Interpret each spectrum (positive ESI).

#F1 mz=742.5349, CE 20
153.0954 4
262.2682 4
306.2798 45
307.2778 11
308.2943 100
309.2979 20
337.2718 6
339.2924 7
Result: Likely formula C41H76NO8P ([M+H]+, ion C41H77NO8P+). Likely class: Glycerophospholipids. A better scan would help confirm this. RT 224 s.
Peak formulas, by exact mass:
306.2798 C20H36NO+
308.2943 C20H38NO+
337.2718 C21H37O3+

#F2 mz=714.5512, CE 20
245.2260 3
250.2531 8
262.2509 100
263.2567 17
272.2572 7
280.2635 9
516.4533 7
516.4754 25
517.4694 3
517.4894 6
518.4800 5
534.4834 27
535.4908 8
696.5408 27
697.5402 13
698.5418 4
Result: A weak lead: HexCer 34:2;O3, C40H75NO9, [M+H]+. RT 227 s.
Peak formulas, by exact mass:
250.2531 C17H32N+
262.2509 C18H32N+
272.2572 C16H34NO2+
280.2635 C18H34NO+
516.4754 C34H62NO2+
535.4908 C38H63O+
696.5408 C40H74NO8+ loss of H2O

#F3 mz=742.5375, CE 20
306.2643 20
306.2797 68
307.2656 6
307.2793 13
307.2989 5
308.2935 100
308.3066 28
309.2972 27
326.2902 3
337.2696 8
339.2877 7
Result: Likely formula C41H76NO8P ([M+H]+, ion C41H77NO8P+). Likely class: Glycerophospholipids. RT 223 s.
Peak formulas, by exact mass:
306.2643 C16H36NO4+
306.2797 C20H36NO+
307.2989 C21H39O+
308.2935 C20H38NO+
339.2877 C21H39O3+
Possible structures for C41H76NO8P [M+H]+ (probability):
CCCCCC=CCC=CCCCCCCCC(=O)OCC(O)COP(=O)(O)OCCNC(=O)CCCCCCCCCC=CCCCCCC 30%
not listed 70%

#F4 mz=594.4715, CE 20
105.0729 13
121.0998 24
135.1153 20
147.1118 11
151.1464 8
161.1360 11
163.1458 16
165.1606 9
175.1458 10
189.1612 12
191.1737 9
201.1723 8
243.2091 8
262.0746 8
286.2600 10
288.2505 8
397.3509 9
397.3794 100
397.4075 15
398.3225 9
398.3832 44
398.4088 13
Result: Ion formula C35H64NO6+; adduct and structure open. A better scan would help confirm this. RT 206 s.

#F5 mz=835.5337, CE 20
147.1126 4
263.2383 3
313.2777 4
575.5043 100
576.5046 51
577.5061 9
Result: A weak lead: PI 34:2, C43H79O13P, [M+H]+. RT 223 s.
Peak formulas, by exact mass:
575.5043 C37H67O4+

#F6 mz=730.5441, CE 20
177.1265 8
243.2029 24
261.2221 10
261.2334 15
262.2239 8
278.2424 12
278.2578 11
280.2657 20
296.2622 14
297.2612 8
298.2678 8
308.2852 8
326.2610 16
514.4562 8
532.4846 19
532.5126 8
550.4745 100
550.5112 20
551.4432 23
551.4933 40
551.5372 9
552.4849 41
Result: A weak lead: HexCer 34:2;O4, C40H75NO10, [M+H]+. RT 225 s.
Peak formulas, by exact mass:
177.1265 C12H17O+
261.2221 C18H29O+
280.2657 C18H34NO+
532.5126 C35H66NO2+
551.4432 C37H59O3+
551.5372 C36H71O3+

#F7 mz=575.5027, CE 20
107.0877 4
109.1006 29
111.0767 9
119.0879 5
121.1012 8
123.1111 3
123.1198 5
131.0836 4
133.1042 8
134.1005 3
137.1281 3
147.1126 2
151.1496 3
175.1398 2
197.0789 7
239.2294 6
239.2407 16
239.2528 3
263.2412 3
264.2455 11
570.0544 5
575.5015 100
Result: Best ion formula, uncertain: C37H67O4+. RT 223 s.

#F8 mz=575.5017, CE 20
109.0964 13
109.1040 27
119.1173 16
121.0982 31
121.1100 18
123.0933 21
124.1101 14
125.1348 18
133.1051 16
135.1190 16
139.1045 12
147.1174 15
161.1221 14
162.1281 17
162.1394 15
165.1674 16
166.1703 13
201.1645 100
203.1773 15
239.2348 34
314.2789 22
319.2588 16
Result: By mass alone: 162.1281 C11H16N+, 147.1174 C11H15+, 119.1173 C5H15N2O+. No formula scored well. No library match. RT 224 s.

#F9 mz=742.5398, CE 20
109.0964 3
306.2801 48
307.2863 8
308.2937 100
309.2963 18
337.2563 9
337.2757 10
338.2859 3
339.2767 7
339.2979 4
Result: Likely formula C41H76NO8P ([M+H]+, ion C41H77NO8P+). Likely class: Glycerophospholipids. RT 221 s.
Peak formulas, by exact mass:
306.2801 C20H36NO+
308.2937 C20H38NO+
337.2757 C21H37O3+
Possible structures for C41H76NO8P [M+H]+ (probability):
CCCCCC=CCC=CCCCCCCCC(=O)OCC(O)COP(=O)(O)OCCNC(=O)CCCCCCCCCC=CCCCCCC 30%
not listed 70%

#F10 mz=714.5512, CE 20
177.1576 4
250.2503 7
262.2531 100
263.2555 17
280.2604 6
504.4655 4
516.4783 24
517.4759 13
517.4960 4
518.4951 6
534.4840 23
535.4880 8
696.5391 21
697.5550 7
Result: A weak lead: HexCer 34:2;O3, C40H75NO9, [M+H]+. RT 226 s.
Peak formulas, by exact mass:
262.2531 C18H32N+
504.4655 C29H62NO5+
516.4783 C34H62NO2+
517.4759 C38H61+
518.4951 C34H64NO2+
534.4840 C34H64NO3+
696.5391 C40H74NO8+ loss of H2O

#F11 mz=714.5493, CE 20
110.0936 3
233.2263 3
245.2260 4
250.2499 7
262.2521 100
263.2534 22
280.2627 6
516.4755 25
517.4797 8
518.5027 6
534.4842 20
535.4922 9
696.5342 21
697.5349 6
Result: A weak lead: HexCer 34:2;O3, C40H75NO9, [M+H]+. RT 225 s.
Peak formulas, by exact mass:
245.2260 C18H29+
262.2521 C18H32N+
280.2627 C18H34NO+
516.4755 C34H62NO2+
534.4842 C34H64NO3+

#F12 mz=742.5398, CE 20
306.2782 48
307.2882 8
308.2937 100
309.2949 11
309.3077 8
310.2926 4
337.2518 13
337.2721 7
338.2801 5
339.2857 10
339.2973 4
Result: Likely formula C41H76NO8P ([M+H]+, ion C41H77NO8P+). Likely class: Glycerophospholipids. A better scan would help confirm this. RT 221 s.
Peak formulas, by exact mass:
306.2782 C20H36NO+
308.2937 C20H38NO+
337.2721 C21H37O3+
338.2801 C17H41NO3P+

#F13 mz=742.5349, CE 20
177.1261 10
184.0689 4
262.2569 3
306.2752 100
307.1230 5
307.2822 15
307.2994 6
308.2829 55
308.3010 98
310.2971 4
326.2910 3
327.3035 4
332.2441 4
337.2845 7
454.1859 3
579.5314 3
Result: Ion formula C41H77NO8P+; adduct and structure open. A better scan would help confirm this. Some main peaks are unassigned, so the spectrum may be mixed. RT 225 s.

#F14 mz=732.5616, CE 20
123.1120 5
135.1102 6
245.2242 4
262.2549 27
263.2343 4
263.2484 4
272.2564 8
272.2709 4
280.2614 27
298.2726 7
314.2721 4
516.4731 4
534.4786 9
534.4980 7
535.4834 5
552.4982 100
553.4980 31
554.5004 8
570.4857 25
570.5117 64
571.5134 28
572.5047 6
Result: Likely formula C40H77NO10 ([M+H]+, ion C40H78NO10+). Likely class: Sphingolipids. A better scan would help confirm this. RT 220 s.
Peak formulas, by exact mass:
262.2549 C18H32N+
272.2564 C16H34NO2+
280.2614 C18H34NO+
298.2726 C18H36NO2+
535.4834 C38H63O+
552.4982 C34H66NO4+
553.4980 C38H65O2+
570.4857 C37H64NO3+
570.5117 C34H68NO5+
572.5047 C37H66NO3+

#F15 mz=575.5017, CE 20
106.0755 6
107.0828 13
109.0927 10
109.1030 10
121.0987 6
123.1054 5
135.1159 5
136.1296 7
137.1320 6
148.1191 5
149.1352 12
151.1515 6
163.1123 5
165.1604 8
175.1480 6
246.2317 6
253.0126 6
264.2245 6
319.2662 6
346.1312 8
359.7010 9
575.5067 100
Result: Best ion formula, uncertain: C37H67O4+. A better scan would help confirm this. RT 225 s.

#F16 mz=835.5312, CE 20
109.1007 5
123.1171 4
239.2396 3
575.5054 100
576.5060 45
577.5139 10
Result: A weak lead: PI 34:2, C43H79O13P, [M+H]+. RT 224 s.
Peak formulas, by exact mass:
109.1007 C8H13+
575.5054 C37H67O4+

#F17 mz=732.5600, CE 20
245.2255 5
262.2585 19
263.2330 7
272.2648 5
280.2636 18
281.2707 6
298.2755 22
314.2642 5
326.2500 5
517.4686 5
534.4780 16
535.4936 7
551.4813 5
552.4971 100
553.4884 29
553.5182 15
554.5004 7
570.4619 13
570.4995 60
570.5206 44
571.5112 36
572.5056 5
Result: Likely the lipid HexCer 34:1;O4 (C40H77NO10, [M+H]+). RT 222 s.
Peak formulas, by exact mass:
245.2255 C18H29+
280.2636 C18H34NO+
298.2755 C18H36NO2+
326.2500 C22H32NO+
551.4813 C38H63O2+
552.4971 C34H66NO4+
553.5182 C35H69O4+
571.5112 C38H67O3+

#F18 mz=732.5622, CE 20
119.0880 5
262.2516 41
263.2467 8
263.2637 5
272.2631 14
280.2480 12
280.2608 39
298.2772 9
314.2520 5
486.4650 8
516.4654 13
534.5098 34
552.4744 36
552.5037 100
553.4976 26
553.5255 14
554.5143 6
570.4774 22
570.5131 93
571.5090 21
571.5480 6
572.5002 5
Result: Ion formula C40H78NO10+; adduct and structure open. Likely class: Sphingolipids. RT 218 s.
Peak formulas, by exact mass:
262.2516 C18H32N+
516.4654 C30H62NO5+
553.4976 C38H65O2+
554.5143 C34H68NO4+
570.4774 C33H64NO6+
570.5131 C34H68NO5+
571.5090 C38H67O3+
571.5480 C39H71O2+

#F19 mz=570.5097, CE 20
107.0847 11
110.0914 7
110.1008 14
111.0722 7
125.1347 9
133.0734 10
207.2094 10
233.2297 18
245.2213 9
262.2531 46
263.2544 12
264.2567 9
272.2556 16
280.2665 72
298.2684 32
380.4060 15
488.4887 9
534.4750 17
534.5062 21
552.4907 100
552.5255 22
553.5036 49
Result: Best ion formula, uncertain: C34H68NO5+. RT 220 s.

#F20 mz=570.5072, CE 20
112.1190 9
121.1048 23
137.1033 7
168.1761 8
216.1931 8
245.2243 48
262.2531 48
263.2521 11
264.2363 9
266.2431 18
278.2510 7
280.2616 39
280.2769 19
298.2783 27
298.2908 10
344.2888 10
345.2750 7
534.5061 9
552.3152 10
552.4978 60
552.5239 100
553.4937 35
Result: Best ion formula, uncertain: C34H68NO5+. RT 219 s.

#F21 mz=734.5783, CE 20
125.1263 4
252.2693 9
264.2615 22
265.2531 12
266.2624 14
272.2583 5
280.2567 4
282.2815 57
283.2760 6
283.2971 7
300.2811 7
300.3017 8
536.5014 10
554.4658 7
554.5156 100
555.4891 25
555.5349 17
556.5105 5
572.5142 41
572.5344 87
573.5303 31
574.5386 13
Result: Likely the lipid HexCer 34:0;O4 (C40H79NO10, [M+H]+). RT 228 s.
Peak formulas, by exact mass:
252.2693 C17H34N+
265.2531 C18H33O+
272.2583 C16H34NO2+
282.2815 C18H36NO+
283.2971 C19H39O+
536.5014 C34H66NO3+
554.5156 C34H68NO4+
555.5349 C35H71O4+
556.5105 C37H66NO2+

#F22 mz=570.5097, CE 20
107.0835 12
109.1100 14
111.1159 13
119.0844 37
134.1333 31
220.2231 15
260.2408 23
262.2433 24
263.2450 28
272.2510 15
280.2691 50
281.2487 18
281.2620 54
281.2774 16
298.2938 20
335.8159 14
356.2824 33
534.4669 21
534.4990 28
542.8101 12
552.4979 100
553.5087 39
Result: Best ion formula, uncertain: C34H68NO5+. A better scan would help confirm this. Some main peaks are unassigned, so the spectrum may be mixed. RT 220 s.

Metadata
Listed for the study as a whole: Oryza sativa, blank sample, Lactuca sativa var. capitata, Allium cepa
Instrument: Waters Xevo G2 Q-Tof
Run details: organism: Allium cepa; tissue: bulb
Project: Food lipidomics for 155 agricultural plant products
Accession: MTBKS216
